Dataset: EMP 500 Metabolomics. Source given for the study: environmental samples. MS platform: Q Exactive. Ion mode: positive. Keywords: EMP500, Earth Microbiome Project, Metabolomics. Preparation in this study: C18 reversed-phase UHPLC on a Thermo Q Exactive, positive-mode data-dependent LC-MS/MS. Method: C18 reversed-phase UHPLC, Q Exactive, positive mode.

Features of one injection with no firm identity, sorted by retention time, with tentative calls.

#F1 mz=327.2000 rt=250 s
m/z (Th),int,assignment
327.202,4,C14H31O8+ (precursor)
283.175,12,C12H27O7+ (C2H4O lost)
177.112,11,C8H17O4+
133.086,52,
89.060,100,C4H9O2+
87.044,7,C4H7O2+
80.948,4,
73.029,11,C3H5O2+
Annotation: Likely heptaethylene glycol, OCCOCCOCCOCCOCCOCCOCCO (C14H30O8, [M+H]+). Confidence 0.74.
Structure candidates for C14H30O8 [M+H]+, most likely first: heptaethylene glycol, OCCOCCOCCOCCOCCOCCOCCO: 74%; none of these: 26%

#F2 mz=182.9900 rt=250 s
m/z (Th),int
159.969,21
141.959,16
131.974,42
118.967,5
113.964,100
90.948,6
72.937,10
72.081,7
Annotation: Reads as inorganic or metal-containing ion. Confidence 0.80.

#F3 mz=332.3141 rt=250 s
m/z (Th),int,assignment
284.294,56,C18H38NO+ (CH4O2 lost)
240.269,55,C16H34N+ (C3H8O3 lost)
149.060,100,
133.115,8,
122.081,8,C4H12NO3+
105.034,7,
91.054,89,C7H7+
88.076,9,C4H10NO+
88.059,7,
81.070,7,C6H9+
80.948,29,
76.900,6,
67.975,7,
58.066,52,C3H8N+
57.070,8,C4H9+
55.920,6,
Annotation: Best ion formula, uncertain: C19H42NO3+. A better scan would help confirm this. Confidence 0.76.
Structure candidates for C19H42NO3 [M]+, most likely first: CCCCCCCCCCCCCCC[N+](O)(CCO)CCO (in silico): 10%; none of these: 90%

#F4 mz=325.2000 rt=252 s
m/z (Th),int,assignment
325.200,5,C18H29O5+ (precursor)
293.173,9,C17H25O4+ (CH4O lost)
269.138,23,C14H21O5+ (C4H8 lost)
238.116,6,
237.112,98,C13H17O4+ (C5H12O lost)
209.117,100,C12H17O3+
191.107,5,C12H15O2+
181.050,5,C9H9O4+
165.127,5,C11H17O+
153.055,8,C8H9O3+
87.044,14,C4H7O2+
80.948,8,
73.029,5,C3H5O2+
57.070,10,C4H9+
Annotation: Ion C18H29O5+, likely [M+H]+ of C18H28O5; structure open. Confidence 0.82.

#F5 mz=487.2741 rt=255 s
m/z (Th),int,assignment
423.493,6,
419.178,11,
415.895,7,
368.283,7,
298.921,7,
234.150,6,
178.016,8,
133.086,43,
124.112,10,
89.060,67,C4H9O2+
80.948,32,
73.029,100,C3H5O2+
Annotation: Best ion formula, uncertain: C21H43O12+. This ion alone may not settle the call. Confidence 0.76.

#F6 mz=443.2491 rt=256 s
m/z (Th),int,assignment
379.145,4,
354.948,3,
260.964,3,
177.112,6,C8H17O4+
156.008,3,
133.086,48,
117.055,3,
89.060,93,C4H9O2+
87.044,5,C4H7O2+
82.945,4,
80.948,12,
73.029,100,C3H5O2+
Annotation: Ion C19H39O11+, likely [M+H]+ of C19H38O11; structure open. Confidence 0.76.
Structure candidates for C19H38O11 [M+H]+, most likely first: O=COCCOCCOCCOCCOCCOCCOCCOCCOCCO (in silico): 17%; O=C(O)CCOCCOCCOCCOCCOCCOCCOCCOCCO: 5%; none of these: 78%

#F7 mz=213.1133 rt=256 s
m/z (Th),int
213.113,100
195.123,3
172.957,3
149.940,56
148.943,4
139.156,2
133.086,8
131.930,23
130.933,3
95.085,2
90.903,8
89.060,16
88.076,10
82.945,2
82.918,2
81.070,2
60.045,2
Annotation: Best ion formula, uncertain: C11H17O4+. A better scan would help confirm this.

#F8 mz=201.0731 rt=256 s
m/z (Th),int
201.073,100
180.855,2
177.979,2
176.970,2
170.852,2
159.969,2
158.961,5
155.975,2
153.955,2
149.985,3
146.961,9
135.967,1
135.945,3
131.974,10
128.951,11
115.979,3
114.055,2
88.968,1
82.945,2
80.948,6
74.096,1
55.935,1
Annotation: Reads as inorganic or metal-containing ion. Confidence 0.80.

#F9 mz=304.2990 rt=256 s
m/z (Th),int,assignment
304.299,100,C21H38N+ (precursor)
213.241,2,
212.237,26,C14H30N+ (C7H8 lost)
92.058,2,
91.054,47,C7H7+
58.066,16,C3H8N+
Annotation: Likely Benzododecinium, CCCCCCCCCCCC[N+](C)(C)Cc1ccccc1 or a close isomer (C21H38N, [M]+). Likely class: Benzene and substituted derivatives. Confidence 0.70.
Structure candidates for C21H38N [M]+, most likely first: Benzododecinium, CCCCCCCCCCCC[N+](C)(C)Cc1ccccc1: 70%; none of these: 30%

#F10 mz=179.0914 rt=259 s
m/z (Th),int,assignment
155.975,7,
119.049,9,
116.002,5,
97.992,4,
89.060,12,C4H9O2+ (C3H6O3 lost)
73.029,100,C3H5O2+
56.965,15,
Annotation: Best ion formula, uncertain: C7H15O5+. Confidence 0.63.
Structure candidates for C7H14O5 [M+H]+, most likely first: 2-[2-(2-hydroxyethoxy)ethoxy]ethyl formate, O=COCCOCCOCCO: 40%; none of these: 60%

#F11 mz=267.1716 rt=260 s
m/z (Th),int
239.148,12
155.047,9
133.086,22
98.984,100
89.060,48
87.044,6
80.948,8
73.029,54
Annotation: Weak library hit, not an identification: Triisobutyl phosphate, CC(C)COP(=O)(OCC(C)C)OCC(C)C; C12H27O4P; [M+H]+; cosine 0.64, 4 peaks. Formula candidates: C12H28O4P+ (score 0.56, explains 79%). If right, neutral C12H27O4P, [M+H]+. Under C12H28O4P+: main product ions: 155.047 C4H12O4P+, 98.984 H4O4P+.

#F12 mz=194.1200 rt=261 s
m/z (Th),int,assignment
194.117,100,C11H16NO2+ (precursor)
167.070,2,
135.044,53,C8H7O2+ (C3H9N lost)
133.086,4,
107.049,3,C7H7O+ (C4H9NO lost)
89.060,21,
87.044,3,C4H7O2+
58.066,17,C3H8N+
Annotation: Ion C11H16NO2+, likely [M+H]+ of C11H15NO2; structure open. Confidence 0.83.
Structure candidates for C11H15NO2 [M+H]+, most likely first: Butyl 4-aminobenzoate, CCCCOC(=O)c1ccc(N)cc1: 20%; pentyl pyridine-4-carboxylate, CCCCCOC(=O)c1ccncc1: 4%; none of these: 76%

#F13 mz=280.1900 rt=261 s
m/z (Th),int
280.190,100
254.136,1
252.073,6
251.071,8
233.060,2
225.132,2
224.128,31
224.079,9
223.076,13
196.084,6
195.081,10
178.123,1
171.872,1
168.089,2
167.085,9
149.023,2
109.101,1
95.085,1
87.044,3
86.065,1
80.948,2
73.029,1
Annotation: Ion formula C16H26NO3+; adduct and structure open. A better scan would help confirm this.

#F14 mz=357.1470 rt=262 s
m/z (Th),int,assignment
357.147,100,C24H21O3+ (precursor)
228.122,2,
194.989,3,
177.113,4,
133.086,15,
113.937,2,
104.885,2,
90.976,2,
90.063,3,
89.060,23,
87.044,4,C4H7O2+
80.948,4,
73.029,21,C3H5O2+
64.096,2,
Annotation: Best ion formula, uncertain: C24H21O3+. Possibly formed in the source. Confidence 0.71.

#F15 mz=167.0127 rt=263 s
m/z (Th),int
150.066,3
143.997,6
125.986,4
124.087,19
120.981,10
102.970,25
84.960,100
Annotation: Reads as calcium adduct ion (CaC5H7N2O2+). Confidence 0.89.

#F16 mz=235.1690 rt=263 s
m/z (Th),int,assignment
235.169,100,C15H23O2+ (precursor)
180.110,1,
179.107,25,C11H15O2+ (C4H8 lost)
123.044,1,C7H7O2+
57.070,18,C4H9+
Annotation: Likely 3,5-Ditert-butyl-4-hydroxybenzaldehyde, CC(C)(C)c1cc(C=O)cc(C(C)(C)C)c1O (C15H22O2, [M+H]+). Confidence 0.88.
Structure candidates for C15H22O2 [M+H]+, most likely first: 3,5-Ditert-butyl-4-hydroxybenzaldehyde, CC(C)(C)c1cc(C=O)cc(C(C)(C)C)c1O: 88%; 3,5-Di-tert-butylsalicylaldehyde, CC(C)(C)c1cc(C=O)c(O)c(C(C)(C)C)c1: 6%; none of these: 6%

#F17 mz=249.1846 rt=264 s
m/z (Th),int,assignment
249.185,100,C16H25O2+ (precursor)
194.126,3,
193.122,66,C12H17O2+ (C4H8 lost)
137.060,9,C8H9O2+
57.070,18,C4H9+
Annotation: Likely 3',5'-Bis(tert-butyl)-4'-hydroxyacetophenone, CC(=O)c1cc(C(C)(C)C)c(O)c(C(C)(C)C)c1 (C16H24O2, [M+H]+). Confidence 0.76.
Structure candidates for C16H24O2 [M+H]+, most likely first: 3',5'-Bis(tert-butyl)-4'-hydroxyacetophenone, CC(=O)c1cc(C(C)(C)C)c(O)c(C(C)(C)C)c1: 76%; 1-(3,5-ditert-butyl-2-hydroxyphenyl)ethanone, CC(=O)c1cc(C(C)(C)C)cc(C(C)(C)C)c1O: 3%; 7-tert-butyl-2,2,8-trimethyl-3,4-dihydrochromen-6-ol, Cc1c2c(cc(O)c1C(C)(C)C)CCC(C)(C)O2: 3%; none of these: 18%

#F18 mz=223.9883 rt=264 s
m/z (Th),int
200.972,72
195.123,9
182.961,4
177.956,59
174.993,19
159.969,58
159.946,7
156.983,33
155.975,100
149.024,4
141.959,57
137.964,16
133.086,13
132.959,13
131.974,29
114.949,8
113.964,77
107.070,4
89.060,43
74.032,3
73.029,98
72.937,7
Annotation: Reads as inorganic or metal-containing ion. Confidence 0.80.

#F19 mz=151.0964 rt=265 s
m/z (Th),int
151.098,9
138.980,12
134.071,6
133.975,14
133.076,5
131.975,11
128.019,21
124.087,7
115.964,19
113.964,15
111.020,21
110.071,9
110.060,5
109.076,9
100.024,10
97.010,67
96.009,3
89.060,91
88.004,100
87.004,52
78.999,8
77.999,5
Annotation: Ion formula C6H15O4+; adduct and structure open. Some main peaks are unassigned, so the spectrum may be mixed.

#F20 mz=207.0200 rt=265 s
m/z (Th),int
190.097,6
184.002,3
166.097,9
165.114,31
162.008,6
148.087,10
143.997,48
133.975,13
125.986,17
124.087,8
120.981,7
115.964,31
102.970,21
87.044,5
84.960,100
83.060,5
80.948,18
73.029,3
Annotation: Reads as calcium adduct ion (CaC8H9NO3+). Confidence 0.66.

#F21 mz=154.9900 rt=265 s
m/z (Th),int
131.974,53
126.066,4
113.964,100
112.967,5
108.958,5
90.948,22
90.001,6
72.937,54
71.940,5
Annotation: Reads as inorganic or metal-containing ion. Confidence 0.80.

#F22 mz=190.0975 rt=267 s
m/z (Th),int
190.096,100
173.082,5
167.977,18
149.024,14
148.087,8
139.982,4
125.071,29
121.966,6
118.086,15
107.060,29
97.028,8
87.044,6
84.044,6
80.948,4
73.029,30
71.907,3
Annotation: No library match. No confident formula. Precursor loses C2H2O to 148.087. Fragments with one fitting formula: 125.071 C6H9N2O+, 107.060 C6H7N2+, 84.044 C4H6NO+. Commonly read as 84.044 (glutamate or glutamine fragment), though other structures fit.
